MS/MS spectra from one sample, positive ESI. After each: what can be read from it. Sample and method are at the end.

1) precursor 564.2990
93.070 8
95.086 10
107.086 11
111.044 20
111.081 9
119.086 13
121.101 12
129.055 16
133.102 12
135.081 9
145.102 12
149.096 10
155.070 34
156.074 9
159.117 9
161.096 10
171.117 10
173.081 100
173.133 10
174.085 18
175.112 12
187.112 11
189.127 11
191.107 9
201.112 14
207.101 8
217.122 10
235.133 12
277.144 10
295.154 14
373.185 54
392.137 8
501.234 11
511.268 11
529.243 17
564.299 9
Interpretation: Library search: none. No formula scored well. Fragments with one fitting formula: 173.133 C13H17+, 173.081 C8H13O4+, 171.117 C13H15+, 159.117 C12H15+, 149.096 C10H13O+, 145.102 C11H13+, 135.081 C9H11O+, 133.102 C10H13+, 129.055 C6H9O3+, 121.101 C9H13+, 119.086 C9H11+, 111.081 C7H11O+, 111.044 C6H7O2+, 107.086 C8H11+, 95.086 C7H11+, 93.070 C7H9+. Elutes at 462 s.

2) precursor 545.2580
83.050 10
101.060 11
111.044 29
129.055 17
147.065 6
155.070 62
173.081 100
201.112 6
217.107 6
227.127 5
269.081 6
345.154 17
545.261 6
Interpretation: Tentative composition C26H41O12+. Elutes at 464 s.
Fragment ions: 545.261 = C26H41O12+ (precursor); 345.154 = C16H25O8+; 269.081 = C16H13O4+; 227.127 = C12H19O4+; 217.107 = C10H17O5+; 201.112 = C10H17O4+; 173.081 = C8H13O4+; 155.070 = C8H11O3+; 147.065 = C6H11O4+; 129.055 = C6H9O3+; 111.044 = C6H7O2+; 101.060 = C5H9O2+; 83.050 = C5H7O+

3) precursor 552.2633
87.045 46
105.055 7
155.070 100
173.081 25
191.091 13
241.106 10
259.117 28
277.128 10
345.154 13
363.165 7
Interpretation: Likely CC(O)CC(=O)OC(C)CC(=O)OC(C)CC(=O)OC(C)CC(=O)OC(C)CC(=O)OC(C)CC(=O)O (C24H38O13, [M+NH4]+). Elutes at 465 s.
Fragment ions: 363.165 = C16H27O9+ (C8H15NO4 lost); 345.154 = C16H25O8+; 277.128 = C12H21O7+; 259.117 = C12H19O6+; 191.091 = C8H15O5+; 173.081 = C8H13O4+; 155.070 = C8H11O3+; 105.055 = C4H9O3+; 87.045 = C4H7O2+
Chance of each structure for C24H38O13 [M+NH4]+: 0.76 CC(O)CC(=O)OC(C)CC(=O)OC(C)CC(=O)OC(C)CC(=O)OC(C)CC(=O)OC(C)CC(=O)O; 0.24 other

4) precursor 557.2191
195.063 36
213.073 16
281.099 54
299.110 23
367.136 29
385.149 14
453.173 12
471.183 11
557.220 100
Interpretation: Likely CC(O)CC(=O)OC(C)CC(=O)OC(C)CC(=O)OC(C)CC(=O)OC(C)CC(=O)OC(C)CC(=O)O (C24H38O13, [M+Na]+). Class: Carboxylic acids and derivatives. Elutes at 465 s.
Fragment ions: 557.220 = C24H38NaO13+ (precursor); 471.183 = C20H32NaO11+ (C4H6O2 lost); 453.173 = C20H30NaO10+ (C4H8O3 lost); 385.149 = C16H26NaO9+ (C8H12O4 lost); 367.136 = C16H24NaO8+ (C8H14O5 lost); 299.110 = C12H20NaO7+; 281.099 = C12H18NaO6+; 213.073 = C8H14NaO5+; 195.063 = C8H12NaO4+
Chance of each structure for C24H38O13 [M+Na]+: 0.79 CC(O)CC(=O)OC(C)CC(=O)OC(C)CC(=O)OC(C)CC(=O)OC(C)CC(=O)OC(C)CC(=O)O; 0.21 other

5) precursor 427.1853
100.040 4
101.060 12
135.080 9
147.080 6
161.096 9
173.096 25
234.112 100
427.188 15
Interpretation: [M+H]+ of C23H26N2O6; best candidate, uncertain: CC(C)(c1ccc(OCC2CNC(=O)O2)cc1)c1ccc(OCC2CNC(=O)O2)cc1. Elutes at 466 s.
Fragment ions: 427.188 = C23H27N2O6+ (precursor); 234.112 = C13H16NO3+ (C10H11NO3 lost); 173.096 = C12H13O+; 161.096 = C11H13O+; 147.080 = C10H11O+; 135.080 = C9H11O+; 101.060 = C5H9O2+; 100.040 = C4H6NO2+
Chance of each structure for C23H26N2O6 [M+H]+: 0.52 CC(C)(c1ccc(OCC2CNC(=O)O2)cc1)c1ccc(OCC2CNC(=O)O2)cc1; 0.03 CC(C)(c1ccc(OCC2COC(=N)O2)cc1)c1ccc(OCC2COC(=N)O2)cc1 (in silico); 0.45 other

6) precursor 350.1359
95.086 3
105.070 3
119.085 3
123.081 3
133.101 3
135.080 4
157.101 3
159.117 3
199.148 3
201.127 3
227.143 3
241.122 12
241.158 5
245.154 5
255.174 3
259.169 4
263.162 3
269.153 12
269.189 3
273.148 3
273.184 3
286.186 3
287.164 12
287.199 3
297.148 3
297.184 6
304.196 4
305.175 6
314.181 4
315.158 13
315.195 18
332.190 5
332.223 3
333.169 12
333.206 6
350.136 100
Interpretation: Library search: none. No formula scored well. Fragments with one fitting formula: 159.117 C12H15+, 123.081 C8H11O+, 119.085 C9H11+, 105.070 C8H9+, 95.086 C7H11+. Elutes at 469 s.

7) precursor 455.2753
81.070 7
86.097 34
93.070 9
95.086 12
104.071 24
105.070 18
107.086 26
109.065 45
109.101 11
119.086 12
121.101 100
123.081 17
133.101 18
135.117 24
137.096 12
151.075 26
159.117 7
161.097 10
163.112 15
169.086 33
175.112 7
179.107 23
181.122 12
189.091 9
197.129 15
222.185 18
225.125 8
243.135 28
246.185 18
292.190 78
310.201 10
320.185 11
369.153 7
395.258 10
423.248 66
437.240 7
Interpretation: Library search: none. Ranked ion formulas (unconfirmed): C23H39N2O7+ 0.27. Fragments with one fitting formula: 163.112 C11H15O+, 137.096 C9H13O+, 135.117 C10H15+, 133.101 C10H13+, 123.081 C8H11O+, 121.101 C9H13+, 119.086 C9H11+, 109.101 C8H13+, 109.065 C7H9O+, 107.086 C8H11+, 105.070 C8H9+, 104.071 C4H10NO2+, 95.086 C7H11+, 93.070 C7H9+, 86.097 C5H12N+, 81.070 C6H9+. Possible markers: 86.097 (leucine or isoleucine immonium). Elutes at 469 s.

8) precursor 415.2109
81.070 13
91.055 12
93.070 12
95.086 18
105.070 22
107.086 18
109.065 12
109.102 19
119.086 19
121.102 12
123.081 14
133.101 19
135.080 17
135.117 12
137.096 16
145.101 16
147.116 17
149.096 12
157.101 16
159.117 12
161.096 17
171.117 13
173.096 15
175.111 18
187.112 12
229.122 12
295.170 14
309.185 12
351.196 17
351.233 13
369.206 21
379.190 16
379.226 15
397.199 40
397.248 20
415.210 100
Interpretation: Ion formula C24H31O6+; adduct and structure open. Elutes at 477 s.
Fragment ions: 415.210 = C24H31O6+ (precursor); 379.190 = C24H27O4+ (2 H2O lost); 351.196 = C23H27O3+ (CH2O2 + H2O lost); 309.185 = C21H25O2+ (C3H6O4 lost); 295.170 = C20H23O2+ (C4H8O4 lost); 229.122 = C15H17O2+ (C9H14O4 lost); 187.112 = C13H15O+; 175.111 = C12H15O+; 173.096 = C12H13O+; 171.117 = C13H15+; 161.096 = C11H13O+; 159.117 = C12H15+; 157.101 = C12H13+; 149.096 = C10H13O+; 147.116 = C11H15+; 145.101 = C11H13+; 137.096 = C9H13O+; 135.117 = C10H15+; 135.080 = C9H11O+; 133.101 = C10H13+; 123.081 = C8H11O+; 121.102 = C9H13+; 119.086 = C9H11+; 109.102 = C8H13+; 109.065 = C7H9O+; 107.086 = C8H11+; 105.070 = C8H9+; 95.086 = C7H11+; 93.070 = C7H9+; 91.055 = C7H7+; 81.070 = C6H9+

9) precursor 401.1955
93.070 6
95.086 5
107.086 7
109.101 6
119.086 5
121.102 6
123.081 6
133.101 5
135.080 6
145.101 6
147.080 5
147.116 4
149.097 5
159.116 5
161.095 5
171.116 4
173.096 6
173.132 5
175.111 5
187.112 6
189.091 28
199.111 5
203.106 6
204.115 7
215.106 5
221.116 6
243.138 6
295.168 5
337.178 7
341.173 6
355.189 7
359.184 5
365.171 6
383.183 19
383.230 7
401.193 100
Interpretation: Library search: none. No formula scored well. Fragments with one fitting formula: 173.132 C13H17+, 173.096 C12H13O+, 149.097 C10H13O+, 135.080 C9H11O+, 133.101 C10H13+, 123.081 C8H11O+, 121.102 C9H13+, 119.086 C9H11+, 109.101 C8H13+, 107.086 C8H11+, 93.070 C7H9+. Elutes at 477 s.

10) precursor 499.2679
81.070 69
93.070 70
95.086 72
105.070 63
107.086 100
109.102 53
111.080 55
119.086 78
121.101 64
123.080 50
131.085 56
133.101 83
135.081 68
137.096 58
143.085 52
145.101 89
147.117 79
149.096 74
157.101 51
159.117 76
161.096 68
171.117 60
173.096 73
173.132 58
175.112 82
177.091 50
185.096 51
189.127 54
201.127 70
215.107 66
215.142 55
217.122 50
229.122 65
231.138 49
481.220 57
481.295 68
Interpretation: Tentative composition C29H39O7+. A better scan would help confirm this. Elutes at 481 s.
Fragment ions: 231.138 = C15H19O2+; 229.122 = C15H17O2+; 217.122 = C14H17O2+; 215.107 = C14H15O2+; 201.127 = C14H17O+; 189.127 = C13H17O+; 185.096 = C13H13O+; 177.091 = C11H13O2+; 175.112 = C12H15O+; 173.132 = C13H17+; 173.096 = C12H13O+; 171.117 = C13H15+; 161.096 = C11H13O+; 159.117 = C12H15+; 157.101 = C12H13+; 149.096 = C10H13O+; 147.117 = C11H15+; 145.101 = C11H13+; 143.085 = C11H11+; 137.096 = C9H13O+; 135.081 = C9H11O+; 133.101 = C10H13+; 131.085 = C10H11+; 123.080 = C8H11O+; 121.101 = C9H13+; 119.086 = C9H11+; 111.080 = C7H11O+; 109.102 = C8H13+; 107.086 = C8H11+; 105.070 = C8H9+; 95.086 = C7H11+; 93.070 = C7H9+; 81.070 = C6H9+

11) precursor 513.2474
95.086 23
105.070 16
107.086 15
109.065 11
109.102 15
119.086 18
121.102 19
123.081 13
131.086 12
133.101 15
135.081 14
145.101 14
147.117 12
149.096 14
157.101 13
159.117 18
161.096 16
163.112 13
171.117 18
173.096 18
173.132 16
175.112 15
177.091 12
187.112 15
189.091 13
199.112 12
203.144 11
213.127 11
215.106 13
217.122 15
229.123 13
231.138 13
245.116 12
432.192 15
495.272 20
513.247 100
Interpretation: Tentative composition C29H37O8+. Elutes at 481 s.
Fragment ions: 513.247 = C29H37O8+ (precursor); 231.138 = C15H19O2+; 229.123 = C15H17O2+; 217.122 = C14H17O2+; 215.106 = C14H15O2+; 213.127 = C15H17O+; 203.144 = C14H19O+; 199.112 = C14H15O+; 189.091 = C12H13O2+; 187.112 = C13H15O+; 177.091 = C11H13O2+; 175.112 = C12H15O+; 173.132 = C13H17+; 173.096 = C12H13O+; 171.117 = C13H15+; 163.112 = C11H15O+; 161.096 = C11H13O+; 159.117 = C12H15+; 157.101 = C12H13+; 149.096 = C10H13O+; 147.117 = C11H15+; 145.101 = C11H13+; 135.081 = C9H11O+; 133.101 = C10H13+; 131.086 = C10H11+; 123.081 = C8H11O+; 121.102 = C9H13+; 119.086 = C9H11+; 109.102 = C8H13+; 109.065 = C7H9O+; 107.086 = C8H11+; 105.070 = C8H9+; 95.086 = C7H11+

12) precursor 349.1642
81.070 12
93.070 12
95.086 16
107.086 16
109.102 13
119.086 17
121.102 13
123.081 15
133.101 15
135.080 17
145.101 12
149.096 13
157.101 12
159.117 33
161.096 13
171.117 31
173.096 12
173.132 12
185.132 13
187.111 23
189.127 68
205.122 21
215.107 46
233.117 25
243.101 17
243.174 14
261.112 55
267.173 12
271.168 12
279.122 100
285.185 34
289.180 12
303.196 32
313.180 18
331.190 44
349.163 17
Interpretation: Ion C19H25O6+, likely [M+H]+ of C19H24O6; structure open. Elutes at 485 s.
Fragment ions: 349.163 = C19H25O6+ (precursor); 279.122 = C15H19O5+ (C4H6O lost); 261.112 = C15H17O4+ (C4H8O2 lost); 243.174 = C17H23O+ (C2H2O5 lost); 233.117 = C14H17O3+ (C5H8O3 lost); 215.107 = C14H15O2+ (C5H10O4 lost); 205.122 = C13H17O2+ (C6H8O4 lost); 189.127 = C13H17O+ (C6H8O5 lost); 187.111 = C13H15O+ (C6H10O5 lost); 185.132 = C14H17+ (C5H8O6 lost); 173.132 = C13H17+ (C6H8O6 lost); 173.096 = C12H13O+ (C7H12O5 lost); 171.117 = C13H15+ (C6H10O6 lost); 161.096 = C11H13O+ (C8H12O5 lost); 159.117 = C12H15+ (C7H10O6 lost); 157.101 = C12H13+ (C7H12O6 lost); 149.096 = C10H13O+; 145.101 = C11H13+; 135.080 = C9H11O+; 133.101 = C10H13+; 123.081 = C8H11O+; 121.102 = C9H13+; 119.086 = C9H11+; 109.102 = C8H13+; 107.086 = C8H11+; 95.086 = C7H11+; 93.070 = C7H9+; 81.070 = C6H9+

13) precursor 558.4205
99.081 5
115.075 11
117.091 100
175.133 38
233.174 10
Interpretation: [M+NH4]+ of C27H56O10; best candidate, uncertain: PPG (9), CC(O)COC(C)COC(C)COC(C)COC(C)COC(C)COC(C)COC(C)COC(C)CO. Class: Organooxygen compounds. Elutes at 491 s.
Fragment ions: 233.174 = C12H25O4+; 175.133 = C9H19O3+; 117.091 = C6H13O2+; 115.075 = C6H11O2+; 99.081 = C6H11O+
Chance of each structure for C27H56O10 [M+NH4]+: 0.64 PPG (9), CC(O)COC(C)COC(C)COC(C)COC(C)COC(C)COC(C)COC(C)COC(C)CO; 0.36 other

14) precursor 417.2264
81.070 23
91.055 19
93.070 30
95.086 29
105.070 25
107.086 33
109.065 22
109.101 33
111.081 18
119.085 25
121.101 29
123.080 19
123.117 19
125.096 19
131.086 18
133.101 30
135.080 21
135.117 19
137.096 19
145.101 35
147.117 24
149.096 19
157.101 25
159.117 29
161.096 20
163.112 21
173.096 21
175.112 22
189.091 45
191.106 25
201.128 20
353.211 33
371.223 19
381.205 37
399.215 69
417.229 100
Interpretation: Ion formula C24H33O6+; adduct and structure open. Elutes at 492 s.
Fragment ions: 417.229 = C24H33O6+ (precursor); 371.223 = C23H31O4+ (CH2O2 lost); 353.211 = C23H29O3+ (CH2O2 + H2O lost); 201.128 = C14H17O+; 191.106 = C12H15O2+; 189.091 = C12H13O2+; 175.112 = C12H15O+; 173.096 = C12H13O+; 163.112 = C11H15O+; 161.096 = C11H13O+; 159.117 = C12H15+; 157.101 = C12H13+; 149.096 = C10H13O+; 147.117 = C11H15+; 145.101 = C11H13+; 137.096 = C9H13O+; 135.117 = C10H15+; 135.080 = C9H11O+; 133.101 = C10H13+; 131.086 = C10H11+; 125.096 = C8H13O+; 123.117 = C9H15+; 123.080 = C8H11O+; 121.101 = C9H13+; 119.085 = C9H11+; 111.081 = C7H11O+; 109.101 = C8H13+; 109.065 = C7H9O+; 107.086 = C8H11+; 105.070 = C8H9+; 95.086 = C7H11+; 93.070 = C7H9+; 91.055 = C7H7+; 81.070 = C6H9+

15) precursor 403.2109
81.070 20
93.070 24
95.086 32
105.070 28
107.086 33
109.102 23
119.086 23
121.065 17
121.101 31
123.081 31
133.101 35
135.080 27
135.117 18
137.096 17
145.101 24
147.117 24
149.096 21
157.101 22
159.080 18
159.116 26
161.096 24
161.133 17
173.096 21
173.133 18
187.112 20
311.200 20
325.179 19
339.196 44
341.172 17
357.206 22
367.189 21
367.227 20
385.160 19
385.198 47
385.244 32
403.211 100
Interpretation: Ion formula C23H31O6+; adduct and structure open. Elutes at 492 s.
Fragment ions: 403.211 = C23H31O6+ (precursor); 357.206 = C22H29O4+ (CH2O2 lost); 339.196 = C22H27O3+ (CH2O2 + H2O lost); 311.200 = C21H27O2+ (C2H4O4 lost); 187.112 = C13H15O+; 173.133 = C13H17+; 173.096 = C12H13O+; 161.133 = C12H17+; 161.096 = C11H13O+; 159.116 = C12H15+; 159.080 = C11H11O+; 157.101 = C12H13+; 149.096 = C10H13O+; 147.117 = C11H15+; 145.101 = C11H13+; 137.096 = C9H13O+; 135.117 = C10H15+; 135.080 = C9H11O+; 133.101 = C10H13+; 123.081 = C8H11O+; 121.101 = C9H13+; 121.065 = C8H9O+; 119.086 = C9H11+; 109.102 = C8H13+; 107.086 = C8H11+; 105.070 = C8H9+; 95.086 = C7H11+; 93.070 = C7H9+; 81.070 = C6H9+

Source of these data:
Source given for the study: environmental samples
Mass spectrometer: Q Exactive
Preparation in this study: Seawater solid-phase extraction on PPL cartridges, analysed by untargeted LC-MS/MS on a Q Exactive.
Material: coastal sea water DOM
Extract: PPL solid-phase extraction
Data set: Coastla Survey from Algoa Bay South Africa
